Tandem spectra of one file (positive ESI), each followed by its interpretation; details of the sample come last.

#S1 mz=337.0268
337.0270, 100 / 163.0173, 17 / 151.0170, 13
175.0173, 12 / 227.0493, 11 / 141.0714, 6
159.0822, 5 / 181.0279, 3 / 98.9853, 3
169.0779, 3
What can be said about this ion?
Likely calcium adduct ion: CaC13H13O8+. (p = 0.56). RT = 30.2 min

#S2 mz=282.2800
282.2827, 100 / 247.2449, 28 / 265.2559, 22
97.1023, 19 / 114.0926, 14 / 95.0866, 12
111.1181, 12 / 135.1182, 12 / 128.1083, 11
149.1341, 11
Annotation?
Tentatively the lipid FA 18:1 amide (C18H35NO, [M+H]+). (p = 0.53). RT = 29.8 min.
Fragment ions: m/z 95.0866 C7H11+ (loss of C11H25NO); m/z 97.1023 C7H13+ (loss of C11H23NO); m/z 111.1181 C8H15+ (loss of C10H21NO); m/z 114.0926 C6H12NO+ (loss of C12H24); m/z 128.1083 C7H14NO+ (loss of C11H22); m/z 135.1182 C10H15+ (loss of C8H21NO); m/z 149.1341 C11H17+ (loss of C7H19NO); m/z 247.2449 C18H31+ (loss of H2O + NH3); m/z 265.2559 C18H33O+ (loss of NH3); m/z 282.2827 C18H36NO+ precursor

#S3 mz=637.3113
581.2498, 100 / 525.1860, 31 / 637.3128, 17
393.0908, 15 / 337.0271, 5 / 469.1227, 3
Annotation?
Candidate ion formulas, none certain: C29H49O15+, score 0.56; C27H50NaO15+, score 0.20. If right, neutral C29H48O15, [M+H]+. Assuming C29H49O15+: assigned ions: 581.2498 C25H41O15+, 525.1860 C21H33O15+, 393.0908 C11H21O15+, 337.0271 C7H13O15+. Precursor loses C4H8 to 581.2498. RT = 29.8 min

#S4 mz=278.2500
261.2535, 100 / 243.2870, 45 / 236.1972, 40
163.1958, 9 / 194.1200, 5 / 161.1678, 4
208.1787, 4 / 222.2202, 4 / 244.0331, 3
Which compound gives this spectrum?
Best ion formula, uncertain: C16H33NNaO+. This ion alone may not settle the call. Some main peaks are unassigned, so the spectrum may be mixed. RT = 29.3 min

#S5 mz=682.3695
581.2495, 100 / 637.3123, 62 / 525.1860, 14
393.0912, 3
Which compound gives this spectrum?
Candidate ion formulas, none certain: C31H56NO15+, score 0.48. Precursor loses C2H7N to 637.3123. RT = 29.8 min

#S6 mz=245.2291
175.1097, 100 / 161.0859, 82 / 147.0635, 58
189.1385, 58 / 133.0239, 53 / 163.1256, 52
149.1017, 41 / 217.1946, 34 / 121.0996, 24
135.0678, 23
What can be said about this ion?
Best ion formula, uncertain: C18H29+. This scan alone may not settle the call. Some main peaks are unassigned, so the spectrum may be mixed. RT = 28.8 min

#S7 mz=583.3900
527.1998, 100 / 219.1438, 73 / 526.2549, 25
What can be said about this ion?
Best ion formula, uncertain: C33H51N4O5+. This ion alone may not settle the call. Some main peaks are unassigned, so the spectrum may be mixed. RT = 29.4 min

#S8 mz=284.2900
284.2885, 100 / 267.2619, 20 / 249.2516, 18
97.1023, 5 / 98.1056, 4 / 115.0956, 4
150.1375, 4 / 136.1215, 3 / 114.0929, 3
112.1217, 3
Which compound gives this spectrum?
No confident match or formula. RT = 32.3 min

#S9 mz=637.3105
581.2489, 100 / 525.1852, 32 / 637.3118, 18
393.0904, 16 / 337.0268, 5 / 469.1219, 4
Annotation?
Best ion formula, uncertain: C33H51O8P2+. This ion alone may not settle the call. (p = 0.55). RT = 30.9 min.
Fragment ions: m/z 337.0268 C11H15O8P2+; m/z 393.0904 C15H23O8P2+; m/z 525.1852 C25H35O8P2+ (loss of C8H16); m/z 581.2489 C29H43O8P2+ (loss of C4H8); m/z 637.3118 C33H51O8P2+ precursor

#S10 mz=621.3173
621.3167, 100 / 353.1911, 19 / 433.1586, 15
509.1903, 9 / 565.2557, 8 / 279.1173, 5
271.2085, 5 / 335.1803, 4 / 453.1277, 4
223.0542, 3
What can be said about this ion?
C33H51O7P2+; most likely C33H50O7P2 as [M+H]+. No structure assigned. (p = 0.84). RT = 30.4 min.
Ranked candidates for C33H50O7P2 [M+H]+: CC(C)(C)c1ccc(OP2(=O)OCC3(CO2)COP(=O)(c2ccc(C(C)(C)C)cc2C(C)(C)C)OC3)c(C(C)(C)C)c1 (in silico): 8%; CC(C)(C)c1ccc(OP2OCC3(CO2)COP(=O)(Oc2ccc(C(C)(C)C)cc2C(C)(C)C)OC3)c(C(C)(C)C)c1: 8%; none of these: 84%
Fragment ions: m/z 223.0542 C11H12O3P+; m/z 271.2085 C19H27O+; m/z 279.1173 C15H20O3P+; m/z 353.1911 C19H30O4P+; m/z 433.1586 C19H31O7P2+ (loss of C14H20); m/z 453.1277 C21H27O7P2+ (loss of C12H24); m/z 509.1903 C25H35O7P2+ (loss of C8H16); m/z 565.2557 C29H43O7P2+ (loss of C4H8); m/z 621.3167 C33H51O7P2+ precursor

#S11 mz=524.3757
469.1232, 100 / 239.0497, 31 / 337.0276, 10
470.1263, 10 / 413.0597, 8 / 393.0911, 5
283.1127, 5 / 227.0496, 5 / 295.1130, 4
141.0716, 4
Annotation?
Composition C26H55NO7P+; not identified further. Some main peaks are unassigned, so the spectrum may be mixed. RT = 29.7 min

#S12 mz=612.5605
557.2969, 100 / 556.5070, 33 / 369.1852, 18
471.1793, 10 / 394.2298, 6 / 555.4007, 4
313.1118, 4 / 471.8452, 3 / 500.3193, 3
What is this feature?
Best ion formula, uncertain: C37H74NO5+. Some main peaks are unassigned, so the spectrum may be mixed. RT = 31.8 min

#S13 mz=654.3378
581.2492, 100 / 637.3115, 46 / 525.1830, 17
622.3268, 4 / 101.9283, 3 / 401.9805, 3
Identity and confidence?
Best ion formula, uncertain: C33H54NO8P2+. (p = 0.58). RT = 29.5 min.
Ranked candidates for C33H50O8P2 [M+NH4]+: CC(C)(C)c1ccc(OP2(=O)OCC3(CO2)COP(=O)(Oc2ccc(C(C)(C)C)cc2C(C)(C)C)OC3)c(C(C)(C)C)c1: 17%; none of these: 83%
Fragment ions: m/z 525.1830 C25H35O8P2+ (loss of C8H19N); m/z 581.2492 C29H43O8P2+ (loss of C4H11N); m/z 637.3115 C33H51O8P2+ (loss of NH3)

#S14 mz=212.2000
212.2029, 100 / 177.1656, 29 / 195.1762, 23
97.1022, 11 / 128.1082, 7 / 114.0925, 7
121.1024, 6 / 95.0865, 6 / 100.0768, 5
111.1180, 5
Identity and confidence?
C13H26NO+; most likely C13H25NO as [M+H]+. No structure assigned. (p = 0.86). RT = 30.3 min.
Fragment ions: m/z 95.0865 C7H11+ (loss of C6H15NO); m/z 97.1022 C7H13+ (loss of C6H13NO); m/z 100.0768 C5H10NO+ (loss of C8H16); m/z 111.1180 C8H15+ (loss of C5H11NO); m/z 114.0925 C6H12NO+ (loss of C7H14); m/z 128.1082 C7H14NO+ (loss of C6H12); m/z 177.1656 C13H21+ (loss of H2O + NH3); m/z 195.1762 C13H23O+ (loss of NH3); m/z 212.2029 C13H26NO+ precursor

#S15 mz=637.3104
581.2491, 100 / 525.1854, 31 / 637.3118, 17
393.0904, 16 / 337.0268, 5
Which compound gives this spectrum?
Candidate ion formulas, none certain: C27H50NaO15+, score 0.36. Precursor loses C4H8 to 581.2491. RT = 32.0 min

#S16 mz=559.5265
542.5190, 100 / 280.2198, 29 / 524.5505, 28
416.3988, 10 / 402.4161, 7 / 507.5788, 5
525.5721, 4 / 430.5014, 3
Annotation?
Best ion formula, uncertain: C36H67N2O2+. This scan alone may not settle the call. (p = 0.53). RT = 28.8 min.
Fragment ions: m/z 280.2198 C21H28+•; m/z 402.4161 C28H52N+ (loss of C8H15NO2); m/z 542.5190 C36H66N2O+•

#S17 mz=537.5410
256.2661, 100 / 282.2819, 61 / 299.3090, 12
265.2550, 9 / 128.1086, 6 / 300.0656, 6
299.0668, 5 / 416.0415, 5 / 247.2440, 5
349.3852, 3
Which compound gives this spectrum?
C34H69N2O2+; most likely C34H68N2O2 as [M+H]+. No structure assigned. (p = 0.82). RT = 32.4 min.
Ranked candidates for C34H65NO2 [M+NH4]+: N-hexadecanoyloctadec-9-enamide, CCCCCCCCC=CCCCCCCCC(=O)NC(=O)CCCCCCCCCCCCCCC: 15%; none of these: 85%
Fragment ions: m/z 128.1086 C7H14NO+; m/z 247.2440 C18H31+; m/z 256.2661 C16H34NO+; m/z 265.2550 C18H33O+; m/z 282.2819 C18H36NO+; m/z 299.3090 C18H39N2O+

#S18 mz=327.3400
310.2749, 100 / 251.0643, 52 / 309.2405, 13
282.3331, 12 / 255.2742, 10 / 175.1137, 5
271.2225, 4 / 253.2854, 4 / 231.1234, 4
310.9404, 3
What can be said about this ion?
Best ion formula, uncertain: C20H43N2O+. This scan alone may not settle the call. Some main peaks are unassigned, so the spectrum may be mixed. RT = 31.9 min

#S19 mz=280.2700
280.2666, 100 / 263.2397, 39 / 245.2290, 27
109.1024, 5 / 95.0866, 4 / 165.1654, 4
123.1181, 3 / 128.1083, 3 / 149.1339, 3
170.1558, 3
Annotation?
Unassigned. RT = 31.8 min

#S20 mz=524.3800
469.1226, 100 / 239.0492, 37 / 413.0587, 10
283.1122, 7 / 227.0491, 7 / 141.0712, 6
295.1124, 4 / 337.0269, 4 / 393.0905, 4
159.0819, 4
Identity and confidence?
Composition C26H55NO7P+; not identified further. Some main peaks are unassigned, so the spectrum may be mixed. RT = 30.9 min

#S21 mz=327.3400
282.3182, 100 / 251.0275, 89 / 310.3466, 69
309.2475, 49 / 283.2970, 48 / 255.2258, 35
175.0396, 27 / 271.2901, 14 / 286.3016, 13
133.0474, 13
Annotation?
Composition C20H43N2O+; not identified further. This scan alone may not settle the call. Some main peaks are unassigned, so the spectrum may be mixed. RT = 30.8 min

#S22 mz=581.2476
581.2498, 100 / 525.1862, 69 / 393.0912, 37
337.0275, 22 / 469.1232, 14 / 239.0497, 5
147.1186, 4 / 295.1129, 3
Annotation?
Candidate ion formulas, none certain: C25H41O15+, score 0.67. If right, neutral C25H40O15, [M+H]+. Assuming C25H41O15+: fragments: 525.1862 C21H33O15+, 469.1232 C17H25O15+, 393.0912 C11H21O15+, 337.0275 C7H13O15+, 147.1186 C11H15+. Precursor loses C4H8 to 525.1862. RT = 30.4 min

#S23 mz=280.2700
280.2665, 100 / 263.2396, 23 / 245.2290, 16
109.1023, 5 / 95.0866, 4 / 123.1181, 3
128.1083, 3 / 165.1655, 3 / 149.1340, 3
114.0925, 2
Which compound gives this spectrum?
No annotation. RT = 29.7 min

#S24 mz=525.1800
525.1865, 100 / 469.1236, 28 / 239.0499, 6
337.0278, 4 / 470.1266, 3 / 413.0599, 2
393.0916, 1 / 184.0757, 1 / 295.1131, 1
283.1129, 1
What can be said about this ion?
C25H35O8P2+; most likely C25H34O8P2 as [M+H]+. No structure assigned. (p = 0.74). RT = 30.8 min.
Ranked candidates for C25H34O8P2 [M+H]+: CC(C)(C)c1ccc(OP2(=O)OCC3(CO2)COP(=O)(Oc2ccc(C(C)(C)C)cc2)OC3)cc1 (in silico): 12%; CC(C)(C)c1ccccc1OP1(=O)OCC2(CO1)COP(=O)(Oc1ccccc1C(C)(C)C)OC2 (in silico): 5%; none of these: 83%
Fragment ions: m/z 239.0499 C11H12O4P+; m/z 337.0278 C11H15O8P2+ (loss of C14H20); m/z 413.0599 C17H19O8P2+ (loss of C8H16); m/z 469.1236 C21H27O8P2+ (loss of C4H8); m/z 525.1865 C25H35O8P2+ precursor

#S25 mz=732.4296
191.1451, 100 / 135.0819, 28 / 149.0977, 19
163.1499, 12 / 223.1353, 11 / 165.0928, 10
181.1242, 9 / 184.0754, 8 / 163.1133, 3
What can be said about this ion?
Best ion formula, uncertain: C42H58N3O8+. (p = 0.77). RT = 28.9 min.
Fragment ions: m/z 135.0819 C9H11O+; m/z 149.0977 C10H13O+; m/z 163.1499 C12H19+; m/z 165.0928 C10H13O2+; m/z 181.1242 C11H17O2+; m/z 191.1451 C13H19O+; m/z 223.1353 C13H19O3+

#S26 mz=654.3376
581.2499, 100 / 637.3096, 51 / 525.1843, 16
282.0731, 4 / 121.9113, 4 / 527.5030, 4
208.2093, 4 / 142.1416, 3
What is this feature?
Best ion formula, uncertain: C33H54NO8P2+. (p = 0.58). RT = 30.6 min.
Ranked candidates for C33H50O8P2 [M+NH4]+: CC(C)(C)c1ccc(OP2(=O)OCC3(CO2)COP(=O)(Oc2ccc(C(C)(C)C)cc2C(C)(C)C)OC3)c(C(C)(C)C)c1: 17%; none of these: 83%
Fragment ions: m/z 525.1843 C25H35O8P2+ (loss of C8H19N); m/z 581.2499 C29H43O8P2+ (loss of C4H11N); m/z 637.3096 C33H51O8P2+ (loss of NH3)

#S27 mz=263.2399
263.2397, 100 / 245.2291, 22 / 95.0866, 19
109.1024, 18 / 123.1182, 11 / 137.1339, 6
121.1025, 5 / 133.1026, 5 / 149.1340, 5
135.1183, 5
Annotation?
Composition C18H31O+; not identified further. (p = 1.00). RT = 29.1 min.
Fragment ions: m/z 95.0866 C7H11+ (loss of C11H20O); m/z 109.1024 C8H13+ (loss of C10H18O); m/z 121.1025 C9H13+ (loss of C9H18O); m/z 123.1182 C9H15+ (loss of C9H16O); m/z 133.1026 C10H13+ (loss of C8H18O); m/z 135.1183 C10H15+ (loss of C8H16O); m/z 137.1339 C10H17+ (loss of C8H14O); m/z 149.1340 C11H17+ (loss of C7H14O); m/z 245.2291 C18H29+ (loss of H2O); m/z 263.2397 C18H31O+ precursor

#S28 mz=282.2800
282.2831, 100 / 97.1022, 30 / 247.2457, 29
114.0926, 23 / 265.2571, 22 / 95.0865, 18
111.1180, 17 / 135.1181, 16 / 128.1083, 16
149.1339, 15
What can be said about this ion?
Tentatively the lipid FA 18:1 amide (C18H35NO, [M+H]+). (p = 0.53). RT = 28.8 min.
Fragment ions: m/z 95.0865 C7H11+ (loss of C11H25NO); m/z 97.1022 C7H13+ (loss of C11H23NO); m/z 111.1180 C8H15+ (loss of C10H21NO); m/z 114.0926 C6H12NO+ (loss of C12H24); m/z 128.1083 C7H14NO+ (loss of C11H22); m/z 135.1181 C10H15+ (loss of C8H21NO); m/z 149.1339 C11H17+ (loss of C7H19NO); m/z 247.2457 C18H31+ (loss of H2O + NH3); m/z 265.2571 C18H33O+ (loss of NH3); m/z 282.2831 C18H36NO+ precursor

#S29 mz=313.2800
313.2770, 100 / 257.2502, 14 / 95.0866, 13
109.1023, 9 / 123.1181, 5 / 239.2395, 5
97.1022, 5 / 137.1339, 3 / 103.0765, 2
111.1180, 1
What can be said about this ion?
Fragments with one fitting formula: 111.1180 C8H15+, 109.1023 C8H13+, 97.1022 C7H13+, 95.0866 C7H11+. RT = 31.6 min

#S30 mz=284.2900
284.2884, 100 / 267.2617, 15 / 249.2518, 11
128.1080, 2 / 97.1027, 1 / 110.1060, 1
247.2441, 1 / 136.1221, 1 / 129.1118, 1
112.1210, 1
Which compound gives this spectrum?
Unknown. RT = 30.2 min

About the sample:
Organism: Mus musculus
Mass spectrometer: LTQ Orbitrap Velos
Preparation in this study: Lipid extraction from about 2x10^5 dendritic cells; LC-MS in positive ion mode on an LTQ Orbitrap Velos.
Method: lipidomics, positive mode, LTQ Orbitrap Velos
Treatment: mock inoculum
Time: 4 h
Material: dendritic cells
Data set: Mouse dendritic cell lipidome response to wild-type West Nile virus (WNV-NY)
